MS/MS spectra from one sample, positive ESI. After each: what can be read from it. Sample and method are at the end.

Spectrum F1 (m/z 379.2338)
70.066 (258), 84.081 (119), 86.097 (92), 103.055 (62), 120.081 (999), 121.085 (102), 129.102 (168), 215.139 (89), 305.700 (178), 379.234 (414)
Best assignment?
Fragment formulas: 215.139 C10H19N2O3+, 129.102 C6H13N2O+, 103.055 C8H7+, 86.097 C5H12N+, 84.081 C5H10N+, 70.066 C4H8N+. Ion C19H31N4O4+, likely [M+H]+ of C19H30N4O4; structure open. (p = 0.73). RT = 304 s.
Structure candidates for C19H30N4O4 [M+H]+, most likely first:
  CC(C)C(NC(=O)C(CCCN)NC(=O)C(N)Cc1ccccc1)C(=O)O (in silico): 13%
  not listed: 87%

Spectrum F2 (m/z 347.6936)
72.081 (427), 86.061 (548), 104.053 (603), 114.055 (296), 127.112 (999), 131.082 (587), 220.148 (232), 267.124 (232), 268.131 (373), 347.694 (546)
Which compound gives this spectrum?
Low-mass fragments fit 114.055 C5H8NO2+, 86.061 C4H8NO+, 72.081 C4H10N+. Formula: undetermined. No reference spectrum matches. RT = 317 s

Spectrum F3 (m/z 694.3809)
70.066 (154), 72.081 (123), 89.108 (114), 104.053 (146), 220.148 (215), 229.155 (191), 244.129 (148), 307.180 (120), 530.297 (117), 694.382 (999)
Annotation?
Main product ions: 229.155 C11H21N2O3+, 220.148 C9H22N3OS+. Best ion formula, uncertain: C29H56N7O10S+. (p = 0.56). RT = 319 s

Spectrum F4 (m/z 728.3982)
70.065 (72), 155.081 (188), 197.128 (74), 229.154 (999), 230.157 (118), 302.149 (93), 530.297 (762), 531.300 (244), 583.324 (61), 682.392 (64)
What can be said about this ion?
Fragment formulas: 302.149 C16H20N3O3+, 229.154 C11H21N2O3+, 155.081 C7H11N2O2+. Best ion formula, uncertain: C36H54N7O9+. (p = 0.62). RT = 332 s

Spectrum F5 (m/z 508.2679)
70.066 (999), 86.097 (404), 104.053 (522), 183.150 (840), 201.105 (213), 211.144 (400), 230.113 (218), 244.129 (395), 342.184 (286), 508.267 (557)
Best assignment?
Low-mass fragments fit 86.097 C5H12N+, 70.066 C4H8N+. Often a marker: 86.097 (leucine or isoleucine immonium), 70.066 (proline immonium); isomers are possible. Formula: undetermined. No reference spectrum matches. RT = 334 s

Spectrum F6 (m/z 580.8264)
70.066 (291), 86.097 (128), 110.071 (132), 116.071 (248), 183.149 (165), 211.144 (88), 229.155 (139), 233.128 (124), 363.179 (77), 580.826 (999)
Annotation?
Low-mass fragments fit 116.071 C5H10NO2+, 86.097 C5H12N+, 70.066 C4H8N+. Often a marker: 86.097 (leucine or isoleucine immonium), 70.066 (proline immonium); isomers are possible. Formula: undetermined. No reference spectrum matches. RT = 336 s

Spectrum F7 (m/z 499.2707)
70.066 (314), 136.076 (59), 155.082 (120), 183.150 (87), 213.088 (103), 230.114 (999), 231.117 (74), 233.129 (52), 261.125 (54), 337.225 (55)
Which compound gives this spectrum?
Low-mass fragments fit 136.076 C8H10NO+, 70.066 C4H8N+. Often a marker: 70.066 (proline immonium); isomers are possible. Formula: undetermined. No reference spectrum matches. RT = 339 s

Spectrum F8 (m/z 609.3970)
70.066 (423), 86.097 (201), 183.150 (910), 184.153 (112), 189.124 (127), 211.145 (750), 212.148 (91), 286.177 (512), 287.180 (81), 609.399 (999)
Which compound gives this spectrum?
Peaks explained: 189.124 C8H17N2O3+, 86.097 C5H12N+, 70.066 C4H8N+. [M+H]+ of C30H52N6O7; a weak lead is CCC(C)C(N)C(=O)NC(CC(C)C)C(=O)N1CCCC1C(=O)NC(C(=O)N1CCCC1C(=O)NC(C)C(=O)O)C(C)C or something close to it. Likely class: Polypeptides. (p = 0.50). RT = 343 s

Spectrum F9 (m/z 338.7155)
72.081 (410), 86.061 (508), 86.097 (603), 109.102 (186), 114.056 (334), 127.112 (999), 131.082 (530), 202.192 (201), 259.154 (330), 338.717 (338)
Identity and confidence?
Low-mass fragments fit 127.112 C8H15O+, 114.056 C5H8NO2+, 109.102 C8H13+, 86.097 C5H12N+, 86.061 C4H8NO+, 72.081 C4H10N+. Often a marker: 86.097 (leucine or isoleucine immonium); isomers are possible. Formula: undetermined. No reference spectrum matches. RT = 344 s

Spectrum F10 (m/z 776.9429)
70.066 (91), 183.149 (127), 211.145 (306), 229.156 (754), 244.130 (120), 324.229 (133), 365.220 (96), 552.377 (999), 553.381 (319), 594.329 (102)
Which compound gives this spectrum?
Low-mass fragments fit 70.066 C4H8N+. Formula: undetermined. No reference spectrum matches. RT = 352 s

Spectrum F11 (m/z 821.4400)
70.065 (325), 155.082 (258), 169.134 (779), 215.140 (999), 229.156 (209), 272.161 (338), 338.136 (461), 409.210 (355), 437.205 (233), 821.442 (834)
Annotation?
Assigned ions: 229.156 C11H21N2O3+, 215.140 C10H19N2O3+, 169.134 C9H17N2O+, 155.082 C7H11N2O2+, 70.065 C4H8N+. Ion C38H61N8O12+, likely [M+H]+ of C38H60N8O12; structure open. (p = 0.89). RT = 353 s.
Structure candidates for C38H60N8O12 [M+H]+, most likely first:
  CC(C)CC(NC(=O)C(NC(=O)C1CCCN1C(=O)C(CCC(=O)O)NC(=O)C1CCC(=O)N1)C(C)C)C(=O)NCC(=O)N1CCCC1C(=O)NC(C(=O)O)C(C)C (in silico): 20%
  not listed: 80%

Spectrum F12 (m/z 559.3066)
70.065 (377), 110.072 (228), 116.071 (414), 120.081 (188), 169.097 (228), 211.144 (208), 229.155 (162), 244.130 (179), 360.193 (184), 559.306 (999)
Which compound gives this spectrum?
Low-mass fragments fit 116.071 C5H10NO2+, 70.065 C4H8N+. Often a marker: 70.065 (proline immonium); isomers are possible. Formula: undetermined. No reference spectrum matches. RT = 360 s

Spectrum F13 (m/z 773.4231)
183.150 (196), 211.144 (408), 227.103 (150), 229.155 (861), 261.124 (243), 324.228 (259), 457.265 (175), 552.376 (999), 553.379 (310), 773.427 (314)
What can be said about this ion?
Formula: undetermined. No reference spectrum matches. RT = 365 s

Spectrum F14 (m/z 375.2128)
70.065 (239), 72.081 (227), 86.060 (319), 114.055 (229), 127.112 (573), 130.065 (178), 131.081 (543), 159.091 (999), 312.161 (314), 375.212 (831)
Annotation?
Low-mass fragments fit 159.091 C10H11N2+, 130.065 C9H8N+, 114.055 C5H8NO2+, 86.060 C4H8NO+, 72.081 C4H10N+, 70.065 C4H8N+. Often a marker: 159.091 (tryptophan immonium), 130.065 (indole methylene), 70.065 (proline immonium); isomers are possible. Formula: undetermined. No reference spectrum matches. RT = 374 s

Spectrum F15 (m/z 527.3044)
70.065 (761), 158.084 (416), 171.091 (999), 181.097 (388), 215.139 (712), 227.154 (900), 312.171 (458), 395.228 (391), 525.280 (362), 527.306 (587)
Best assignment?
Low-mass fragments fit 171.091 C11H11N2+, 70.065 C4H8N+. Often a marker: 70.065 (proline immonium); isomers are possible. Formula: undetermined. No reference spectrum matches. RT = 378 s

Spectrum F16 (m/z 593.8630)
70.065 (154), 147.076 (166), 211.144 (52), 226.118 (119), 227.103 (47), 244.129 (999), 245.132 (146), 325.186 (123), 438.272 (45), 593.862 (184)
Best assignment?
Low-mass fragments fit 147.076 C5H11N2O3+, 70.065 C4H8N+. Often a marker: 70.065 (proline immonium); isomers are possible. Formula: undetermined. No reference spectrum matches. RT = 381 s

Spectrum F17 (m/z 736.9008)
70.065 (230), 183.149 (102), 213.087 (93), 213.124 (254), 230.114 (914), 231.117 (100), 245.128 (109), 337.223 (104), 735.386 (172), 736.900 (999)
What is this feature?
Low-mass fragments fit 70.065 C4H8N+. Often a marker: 70.065 (proline immonium); isomers are possible. Formula: undetermined. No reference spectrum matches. RT = 386 s

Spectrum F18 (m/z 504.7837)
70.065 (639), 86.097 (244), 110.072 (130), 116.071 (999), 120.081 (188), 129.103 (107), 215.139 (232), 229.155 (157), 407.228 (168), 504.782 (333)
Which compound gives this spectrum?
Low-mass fragments fit 129.103 C6H13N2O+, 116.071 C5H10NO2+, 86.097 C5H12N+, 70.065 C4H8N+. Often a marker: 86.097 (leucine or isoleucine immonium), 70.065 (proline immonium); isomers are possible. Formula: undetermined. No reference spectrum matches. RT = 387 s

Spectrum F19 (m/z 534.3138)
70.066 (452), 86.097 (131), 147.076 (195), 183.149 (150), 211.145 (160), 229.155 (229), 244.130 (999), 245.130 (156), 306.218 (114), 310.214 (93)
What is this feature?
Low-mass fragments fit 147.076 C5H11N2O3+, 86.097 C5H12N+, 70.066 C4H8N+. Often a marker: 70.066 (proline immonium); isomers are possible. Formula: undetermined. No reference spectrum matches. RT = 404 s

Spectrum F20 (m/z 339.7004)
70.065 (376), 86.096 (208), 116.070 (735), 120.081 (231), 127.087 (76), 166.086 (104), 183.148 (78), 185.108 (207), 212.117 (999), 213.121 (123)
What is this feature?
Low-mass fragments fit 127.087 C6H11N2O+, 116.070 C5H10NO2+, 86.096 C5H12N+, 70.065 C4H8N+. Often a marker: 86.096 (leucine or isoleucine immonium), 70.065 (proline immonium); isomers are possible. Formula: undetermined. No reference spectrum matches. RT = 409 s

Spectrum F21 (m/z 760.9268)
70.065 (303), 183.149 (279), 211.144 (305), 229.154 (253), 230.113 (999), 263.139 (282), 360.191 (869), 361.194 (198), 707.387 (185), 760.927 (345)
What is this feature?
Low-mass fragments fit 70.065 C4H8N+. Often a marker: 70.065 (proline immonium); isomers are possible. Formula: undetermined. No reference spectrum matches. RT = 441 s

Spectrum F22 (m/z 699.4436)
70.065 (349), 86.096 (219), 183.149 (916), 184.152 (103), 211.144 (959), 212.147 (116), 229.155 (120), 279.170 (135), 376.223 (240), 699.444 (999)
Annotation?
Peaks explained: 376.223 C20H30N3O4+, 70.065 C4H8N+. Ion C37H59N6O7+, likely [M+H]+ of C37H58N6O7; structure open. (p = 0.76). RT = 450 s

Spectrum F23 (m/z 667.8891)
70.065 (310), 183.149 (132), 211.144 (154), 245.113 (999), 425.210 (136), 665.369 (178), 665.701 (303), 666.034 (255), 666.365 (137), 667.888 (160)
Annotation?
Low-mass fragments fit 70.065 C4H8N+. Often a marker: 70.065 (proline immonium); isomers are possible. Formula: undetermined. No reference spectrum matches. RT = 451 s

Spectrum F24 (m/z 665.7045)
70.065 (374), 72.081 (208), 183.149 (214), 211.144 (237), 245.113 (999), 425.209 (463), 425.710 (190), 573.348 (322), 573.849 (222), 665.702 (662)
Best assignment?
Low-mass fragments fit 72.081 C4H10N+, 70.065 C4H8N+. Often a marker: 70.065 (proline immonium); isomers are possible. Formula: undetermined. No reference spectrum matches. RT = 452 s

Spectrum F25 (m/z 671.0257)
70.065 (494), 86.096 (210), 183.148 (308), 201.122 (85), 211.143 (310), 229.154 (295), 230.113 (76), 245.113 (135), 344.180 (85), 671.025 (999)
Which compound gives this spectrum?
Low-mass fragments fit 86.096 C5H12N+, 70.065 C4H8N+. Often a marker: 86.096 (leucine or isoleucine immonium), 70.065 (proline immonium); isomers are possible. Formula: undetermined. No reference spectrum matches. RT = 454 s

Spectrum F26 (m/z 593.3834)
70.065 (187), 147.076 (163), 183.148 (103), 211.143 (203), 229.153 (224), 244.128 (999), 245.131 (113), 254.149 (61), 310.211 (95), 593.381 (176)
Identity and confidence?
Low-mass fragments fit 147.076 C5H11N2O3+, 70.065 C4H8N+. Often a marker: 70.065 (proline immonium); isomers are possible. Formula: undetermined. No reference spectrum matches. RT = 458 s

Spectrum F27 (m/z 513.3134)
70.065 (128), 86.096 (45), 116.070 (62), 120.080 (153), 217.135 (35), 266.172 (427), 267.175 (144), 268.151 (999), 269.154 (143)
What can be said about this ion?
Best ion formula, uncertain: C24H46N2NaO8+. Another ion of the same compound would help confirm this. (p = 0.83). RT = 464 s

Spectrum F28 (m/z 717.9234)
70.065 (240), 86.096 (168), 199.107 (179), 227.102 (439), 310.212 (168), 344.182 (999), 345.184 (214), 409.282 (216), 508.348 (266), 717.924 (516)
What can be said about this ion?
Low-mass fragments fit 86.096 C5H12N+, 70.065 C4H8N+. Often a marker: 86.096 (leucine or isoleucine immonium), 70.065 (proline immonium); isomers are possible. Formula: undetermined. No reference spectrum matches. RT = 466 s

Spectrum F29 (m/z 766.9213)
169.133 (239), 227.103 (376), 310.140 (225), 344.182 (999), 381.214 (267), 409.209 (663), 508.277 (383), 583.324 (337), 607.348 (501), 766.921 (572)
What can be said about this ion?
Formula: undetermined. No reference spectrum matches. RT = 467 s

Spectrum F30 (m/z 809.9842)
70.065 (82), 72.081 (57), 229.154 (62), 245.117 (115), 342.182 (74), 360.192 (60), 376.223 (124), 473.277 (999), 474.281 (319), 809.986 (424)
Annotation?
Low-mass fragments fit 72.081 C4H10N+, 70.065 C4H8N+. Formula: undetermined. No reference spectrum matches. RT = 478 s

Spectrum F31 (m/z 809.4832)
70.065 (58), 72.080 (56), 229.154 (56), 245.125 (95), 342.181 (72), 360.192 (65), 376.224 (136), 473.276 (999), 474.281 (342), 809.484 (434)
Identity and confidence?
Low-mass fragments fit 72.080 C4H10N+, 70.065 C4H8N+. Formula: undetermined. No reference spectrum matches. RT = 479 s

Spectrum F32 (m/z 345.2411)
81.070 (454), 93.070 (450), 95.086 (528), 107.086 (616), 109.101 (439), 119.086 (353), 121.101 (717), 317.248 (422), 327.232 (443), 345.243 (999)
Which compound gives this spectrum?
Losses from the precursor: H2O to 327.232, CO to 317.248. Assigned ions: 121.101 C9H13+, 107.086 C8H11+, 95.086 C7H11+, 81.070 C6H9+. Best ion formula, uncertain: C20H34NaO3+. (p = 0.72). RT = 745 s

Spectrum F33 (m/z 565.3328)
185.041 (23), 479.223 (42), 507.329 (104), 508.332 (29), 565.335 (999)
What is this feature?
Peaks explained: 479.223 C23H36NaO9+, 185.041 C6H10NaO5+. Ion C29H50NaO9+, likely [M+Na]+ of C29H50O9; structure open. (p = 0.74). RT = 778 s.
Structure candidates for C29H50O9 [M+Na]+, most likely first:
  CCCCCCCCCc1ccc(OCCOCCOCCOCCOCCOCCOCC(=O)O)cc1: 30%
  CCC(C)CCC(CC)c1ccc(OCCOCCOCCOCCOCCOCCOCC(=O)O)cc1: 6%
  not listed: 64%

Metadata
Sample origin: Burkholderia
MS platform: impact
Run details: extract: solid-phase extraction; strain: Burkholderia thailandensis E264; time: 48 h; medium: LB
Project: Burkholderia trimethoprim LB
